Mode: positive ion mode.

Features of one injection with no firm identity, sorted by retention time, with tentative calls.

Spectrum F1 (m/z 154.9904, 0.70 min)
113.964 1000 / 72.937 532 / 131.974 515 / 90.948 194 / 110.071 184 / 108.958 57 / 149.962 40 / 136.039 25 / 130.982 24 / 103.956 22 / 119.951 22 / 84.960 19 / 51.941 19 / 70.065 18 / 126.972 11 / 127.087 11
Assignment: Likely inorganic or metal-containing ion. Estimated probability 0.80.

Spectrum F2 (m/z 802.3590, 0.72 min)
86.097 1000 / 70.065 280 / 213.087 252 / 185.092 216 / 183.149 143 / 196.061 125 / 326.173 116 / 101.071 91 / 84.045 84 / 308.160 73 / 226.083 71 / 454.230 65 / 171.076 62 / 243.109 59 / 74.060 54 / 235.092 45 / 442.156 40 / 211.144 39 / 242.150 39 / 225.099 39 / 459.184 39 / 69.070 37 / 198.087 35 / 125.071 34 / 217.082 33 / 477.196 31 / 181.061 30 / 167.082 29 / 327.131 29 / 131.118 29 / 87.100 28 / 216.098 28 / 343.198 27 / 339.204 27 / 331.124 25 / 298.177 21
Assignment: Ion C32H52N9O15+, likely [M+H]+ of C32H51N9O15; structure open. Estimated probability 0.76.
Peak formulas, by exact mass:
  70.065 C4H8N+
  74.060 C3H8NO+
  84.045 C4H6NO+
  86.097 C5H12N+
  101.071 C4H9N2O+
  171.076 C7H11N2O3+
  183.149 C10H19N2O+
  185.092 C8H13N2O3+
  196.061 C9H10NO4+
  213.087 C9H13N2O4+
  226.083 C9H12N3O4+
  235.092 C8H15N2O6+
  308.160 C15H22N3O4+
Chance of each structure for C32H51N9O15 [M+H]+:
  CCC(C)C(NC(=O)C1CCCN1C(=O)C(N)CC(=O)O)C(=O)NC(CCC(N)=O)C(=O)NC(CC(N)=O)C(=O)NC(C(=O)NC(CC(=O)O)C(=O)O)C(C)O (in silico), p=0.17
  not listed, p=0.83

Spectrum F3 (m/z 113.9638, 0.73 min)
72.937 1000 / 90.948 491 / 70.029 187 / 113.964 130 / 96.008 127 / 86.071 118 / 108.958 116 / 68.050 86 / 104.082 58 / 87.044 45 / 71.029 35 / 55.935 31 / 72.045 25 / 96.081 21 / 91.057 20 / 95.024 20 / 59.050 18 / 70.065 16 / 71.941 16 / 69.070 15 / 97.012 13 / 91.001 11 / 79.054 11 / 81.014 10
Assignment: Reads as iron adduct ion (FeC2H4NO+). Estimated probability 0.97.

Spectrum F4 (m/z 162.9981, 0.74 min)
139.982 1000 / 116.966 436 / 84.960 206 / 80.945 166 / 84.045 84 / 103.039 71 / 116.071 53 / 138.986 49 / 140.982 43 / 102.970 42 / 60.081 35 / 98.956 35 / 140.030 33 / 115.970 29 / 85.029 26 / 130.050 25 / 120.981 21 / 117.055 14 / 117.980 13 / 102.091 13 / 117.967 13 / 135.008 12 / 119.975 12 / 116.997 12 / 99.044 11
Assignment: Likely inorganic or metal-containing ion. A better scan would help confirm this. Estimated probability 0.78.

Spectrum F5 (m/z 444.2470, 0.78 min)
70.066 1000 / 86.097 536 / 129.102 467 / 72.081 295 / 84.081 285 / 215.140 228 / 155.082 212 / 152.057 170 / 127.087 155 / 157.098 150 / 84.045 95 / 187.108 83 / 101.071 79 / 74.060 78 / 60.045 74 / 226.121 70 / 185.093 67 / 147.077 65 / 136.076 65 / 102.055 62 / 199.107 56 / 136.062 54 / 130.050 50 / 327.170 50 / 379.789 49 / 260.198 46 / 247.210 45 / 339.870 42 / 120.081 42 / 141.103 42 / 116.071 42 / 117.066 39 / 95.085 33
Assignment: Ion formula probably C19H34N5O7+. A better scan would help confirm this. Estimated probability 0.63.
Peak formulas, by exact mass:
  60.045 C2H6NO+
  70.066 C4H8N+
  72.081 C4H10N+
  74.060 C3H8NO+
  84.045 C4H6NO+
  84.081 C5H10N+
  86.097 C5H12N+
  101.071 C4H9N2O+
  102.055 C4H8NO2+
  116.071 C5H10NO2+
  120.081 C8H10N+
  127.087 C6H11N2O+
  129.102 C6H13N2O+
  130.050 C5H8NO3+
  136.062 C5H6N5+
  136.076 C8H10NO+
  141.103 C7H13N2O+
  147.077 C5H11N2O3+
  152.057 C5H6N5O+
  155.082 C7H11N2O2+
  157.098 C7H13N2O2+
  185.093 C8H13N2O3+
  187.108 C8H15N2O3+
  199.107 C9H15N2O3+
  215.140 C10H19N2O3+

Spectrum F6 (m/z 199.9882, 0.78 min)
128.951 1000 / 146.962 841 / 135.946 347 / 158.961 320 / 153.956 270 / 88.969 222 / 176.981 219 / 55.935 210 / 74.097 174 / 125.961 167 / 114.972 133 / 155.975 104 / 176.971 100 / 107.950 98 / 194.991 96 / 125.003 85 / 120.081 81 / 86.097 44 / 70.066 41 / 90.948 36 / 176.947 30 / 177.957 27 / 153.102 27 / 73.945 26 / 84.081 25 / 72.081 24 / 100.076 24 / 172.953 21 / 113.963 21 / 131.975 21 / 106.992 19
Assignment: Likely inorganic or metal-containing ion. Estimated probability 0.80.

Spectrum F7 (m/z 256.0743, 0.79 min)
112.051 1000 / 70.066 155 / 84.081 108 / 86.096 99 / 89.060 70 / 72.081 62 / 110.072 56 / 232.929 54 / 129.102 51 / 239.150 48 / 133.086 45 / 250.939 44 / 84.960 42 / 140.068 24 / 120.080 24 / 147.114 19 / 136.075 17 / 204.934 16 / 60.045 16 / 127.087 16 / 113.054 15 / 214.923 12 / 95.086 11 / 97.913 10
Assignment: Low-mass fragments fit 129.102 C6H13N2O+, 112.051 C4H6N3O+, 110.072 C5H8N3+, 89.060 C4H9O2+, 86.096 C5H12N+, 84.081 C5H10N+, 72.081 C4H10N+, 70.066 C4H8N+. Often a marker: 70.066 (proline immonium); isomers are possible. Tentative formulas, best first: C10H14N3O3S+ (75% of fragment height). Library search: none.

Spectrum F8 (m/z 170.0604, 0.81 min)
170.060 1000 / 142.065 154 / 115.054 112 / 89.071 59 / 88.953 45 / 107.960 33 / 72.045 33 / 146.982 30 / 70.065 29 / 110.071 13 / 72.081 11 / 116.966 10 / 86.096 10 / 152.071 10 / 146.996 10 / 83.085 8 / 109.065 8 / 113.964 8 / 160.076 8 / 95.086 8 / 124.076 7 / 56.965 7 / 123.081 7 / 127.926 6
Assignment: [M+H-H2O]+ of C11H9NO2; best candidate, uncertain: Indoleacrylic acid, O=C(O)C=Cc1c[nH]c2ccccc12. Estimated probability 0.51.
Peak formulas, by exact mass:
  115.054 C9H7+
  142.065 C10H8N+
  170.060 C11H8NO+ (precursor)
Chance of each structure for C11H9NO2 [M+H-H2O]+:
  Indoleacrylic acid, O=C(O)C=Cc1c[nH]c2ccccc12, p=0.51
  3-amino-2-naphthoic acid, Nc1cc2ccccc2cc1C(=O)O, p=0.09
  not listed, p=0.40

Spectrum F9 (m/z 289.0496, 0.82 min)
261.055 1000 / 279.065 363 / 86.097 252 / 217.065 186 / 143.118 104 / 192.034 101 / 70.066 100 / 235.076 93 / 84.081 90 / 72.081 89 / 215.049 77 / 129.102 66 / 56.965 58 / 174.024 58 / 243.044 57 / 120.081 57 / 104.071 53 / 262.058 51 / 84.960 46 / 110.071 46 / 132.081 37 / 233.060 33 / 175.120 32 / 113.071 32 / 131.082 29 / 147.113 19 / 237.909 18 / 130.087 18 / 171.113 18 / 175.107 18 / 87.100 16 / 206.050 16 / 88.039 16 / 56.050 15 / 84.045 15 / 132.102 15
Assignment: Mass differences fit CO to 261.055. Low-mass fragments fit 120.081 C8H10N+, 104.071 C4H10NO2+, 86.097 C5H12N+, 84.081 C5H10N+, 72.081 C4H10N+, 70.066 C4H8N+. Often a marker: 86.097 (leucine or isoleucine immonium); isomers are possible. No confident formula. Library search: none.

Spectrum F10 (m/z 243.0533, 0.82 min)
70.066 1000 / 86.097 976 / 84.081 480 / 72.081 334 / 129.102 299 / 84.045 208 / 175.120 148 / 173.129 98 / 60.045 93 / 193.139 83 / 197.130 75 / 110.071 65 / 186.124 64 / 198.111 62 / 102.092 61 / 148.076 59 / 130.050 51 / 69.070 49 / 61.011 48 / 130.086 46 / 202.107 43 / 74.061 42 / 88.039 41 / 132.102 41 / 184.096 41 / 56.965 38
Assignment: Ion formula probably C11H12KN2O2+. Another ion of the same compound would help confirm this.

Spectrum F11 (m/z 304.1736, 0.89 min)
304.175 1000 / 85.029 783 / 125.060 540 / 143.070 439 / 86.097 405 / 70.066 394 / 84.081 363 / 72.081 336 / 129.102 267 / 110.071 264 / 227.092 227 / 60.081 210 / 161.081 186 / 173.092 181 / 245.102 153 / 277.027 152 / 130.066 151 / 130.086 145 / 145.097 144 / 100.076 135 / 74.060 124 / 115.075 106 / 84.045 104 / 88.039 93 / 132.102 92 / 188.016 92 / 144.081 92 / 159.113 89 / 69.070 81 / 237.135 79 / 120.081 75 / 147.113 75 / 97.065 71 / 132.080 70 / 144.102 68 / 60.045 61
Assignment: Tentatively the lipid CAR 7:1;O2 (C14H25NO6, [M+H]+). Estimated probability 0.59.
Peak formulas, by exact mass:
  60.045 C2H6NO+
  60.081 C3H10N+
  69.070 C5H9+
  70.066 C4H8N+
  72.081 C4H10N+
  74.060 C3H8NO+
  84.045 C4H6NO+
  84.081 C5H10N+
  85.029 C4H5O2+
  86.097 C5H12N+
  88.039 C3H6NO2+
  97.065 C6H9O+
  100.076 C5H10NO+
  115.075 C6H11O2+
  120.081 C8H10N+
  125.060 C7H9O2+
  130.066 C9H8N+
  130.086 C6H12NO2+
  132.080 C9H10N+
  132.102 C6H14NO2+
  143.070 C7H11O3+
  144.081 C10H10N+
  144.102 C7H14NO2+
  161.081 C7H13O4+
  227.092 C11H15O5+
  237.135 C10H21O6+
  245.102 C11H17O6+
  304.175 C14H26NO6+ (precursor)

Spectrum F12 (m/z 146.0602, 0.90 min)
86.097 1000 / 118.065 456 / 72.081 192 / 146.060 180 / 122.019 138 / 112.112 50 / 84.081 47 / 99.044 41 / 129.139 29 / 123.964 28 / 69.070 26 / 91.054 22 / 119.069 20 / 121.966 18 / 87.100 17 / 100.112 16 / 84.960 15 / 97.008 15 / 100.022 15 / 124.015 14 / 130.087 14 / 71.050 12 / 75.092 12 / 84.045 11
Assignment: The ion is C9H8NO+. Some main peaks are unassigned, so the spectrum may be mixed.

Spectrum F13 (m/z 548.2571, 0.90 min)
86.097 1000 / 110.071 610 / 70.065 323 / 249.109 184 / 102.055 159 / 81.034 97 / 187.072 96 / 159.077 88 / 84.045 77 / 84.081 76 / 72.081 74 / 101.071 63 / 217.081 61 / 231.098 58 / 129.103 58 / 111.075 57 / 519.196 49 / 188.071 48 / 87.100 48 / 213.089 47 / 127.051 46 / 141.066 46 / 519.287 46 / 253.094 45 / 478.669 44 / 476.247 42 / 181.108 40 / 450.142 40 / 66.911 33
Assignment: Ion C22H38N5O11+, likely [M+H]+ of C22H37N5O11; structure open. A better scan would help confirm this. Estimated probability 0.77.
Peak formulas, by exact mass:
  70.065 C4H8N+
  72.081 C4H10N+
  81.034 C5H5O+
  84.045 C4H6NO+
  84.081 C5H10N+
  86.097 C5H12N+
  101.071 C4H9N2O+
  102.055 C4H8NO2+
  110.071 C5H8N3+
  127.051 C5H7N2O2+
  129.103 C6H13N2O+
  141.066 C6H9N2O2+
  159.077 C6H11N2O3+
  187.072 C7H11N2O4+
  188.071 C11H10NO2+
  217.081 C8H13N2O5+
  231.098 C9H15N2O5+
  249.109 C9H17N2O6+
  253.094 C10H13N4O4+

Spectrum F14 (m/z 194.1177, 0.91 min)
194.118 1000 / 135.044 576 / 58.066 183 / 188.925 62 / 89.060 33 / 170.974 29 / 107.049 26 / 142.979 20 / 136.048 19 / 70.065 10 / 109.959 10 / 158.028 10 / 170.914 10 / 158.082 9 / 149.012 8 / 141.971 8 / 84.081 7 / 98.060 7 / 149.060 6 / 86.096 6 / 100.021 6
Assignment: [M]+ of C11H16NO2; best candidate, uncertain: (4-carboxyphenyl)methyl-trimethylazanium, C[N+](C)(C)Cc1ccc(C(=O)O)cc1. Estimated probability 0.56.
Peak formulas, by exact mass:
  58.066 C3H8N+
  107.049 C7H7O+
  135.044 C8H7O2+
  194.118 C11H16NO2+ (precursor)
Chance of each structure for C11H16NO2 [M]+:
  (4-carboxyphenyl)methyl-trimethylazanium, C[N+](C)(C)Cc1ccc(C(=O)O)cc1, p=0.56
  (3-carboxyphenyl)methyl-trimethylazanium, C[N+](C)(C)Cc1cccc(C(=O)O)c1, p=0.06
  not listed, p=0.38

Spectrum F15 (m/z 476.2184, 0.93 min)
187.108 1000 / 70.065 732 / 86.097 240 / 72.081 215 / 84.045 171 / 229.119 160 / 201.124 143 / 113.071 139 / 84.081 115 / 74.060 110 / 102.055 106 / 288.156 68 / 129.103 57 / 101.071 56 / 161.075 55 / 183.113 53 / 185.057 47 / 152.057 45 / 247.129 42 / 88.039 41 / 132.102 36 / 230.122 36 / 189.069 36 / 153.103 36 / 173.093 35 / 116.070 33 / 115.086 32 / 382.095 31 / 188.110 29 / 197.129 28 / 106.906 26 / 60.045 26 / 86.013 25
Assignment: Low-mass fragments fit 129.103 C6H13N2O+, 113.071 C5H9N2O+, 102.055 C4H8NO2+, 101.071 C4H9N2O+, 86.097 C5H12N+, 84.081 C5H10N+, 84.045 C4H6NO+, 74.060 C3H8NO+, 72.081 C4H10N+, 70.065 C4H8N+. Often a marker: 86.097 (leucine or isoleucine immonium), 84.045 (glutamate or glutamine fragment), 70.065 (proline immonium); isomers are possible. Tentative formulas, best first: C27H30N3O5+ (94% of fragment height). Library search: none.

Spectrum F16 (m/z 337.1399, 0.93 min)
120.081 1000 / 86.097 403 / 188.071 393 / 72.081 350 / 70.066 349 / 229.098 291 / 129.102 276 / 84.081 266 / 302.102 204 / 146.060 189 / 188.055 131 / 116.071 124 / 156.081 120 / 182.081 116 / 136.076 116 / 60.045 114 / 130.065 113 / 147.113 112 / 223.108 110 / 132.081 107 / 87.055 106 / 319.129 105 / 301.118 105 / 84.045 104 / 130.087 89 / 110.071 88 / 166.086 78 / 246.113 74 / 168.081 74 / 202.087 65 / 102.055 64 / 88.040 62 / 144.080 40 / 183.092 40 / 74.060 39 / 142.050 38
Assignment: Ion C16H21N2O6+, likely [M+H]+ of C16H20N2O6; structure open. Likely class: Carboxylic acids and derivatives. Estimated probability 0.76.
Peak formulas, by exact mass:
  60.045 C2H6NO+
  70.066 C4H8N+
  72.081 C4H10N+
  84.045 C4H6NO+
  84.081 C5H10N+
  86.097 C5H12N+
  87.055 C3H7N2O+
  88.040 C3H6NO2+
  102.055 C4H8NO2+
  116.071 C5H10NO2+
  120.081 C8H10N+
  129.102 C6H13N2O+
  130.065 C9H8N+
  130.087 C6H12NO2+
  132.081 C9H10N+
  136.076 C8H10NO+
  146.060 C9H8NO+
  147.113 C6H15N2O2+
  156.081 C11H10N+
  166.086 C9H12NO2+
  168.081 C12H10N+
  182.081 C9H12NO3+
  188.055 C7H10NO5+
  188.071 C11H10NO2+
  202.087 C12H12NO2+
  223.108 C11H15N2O3+
  229.098 C13H13N2O2+
  246.113 C14H16NO3+
  301.118 C16H17N2O4+
  302.102 C16H16NO5+
  319.129 C16H19N2O5+
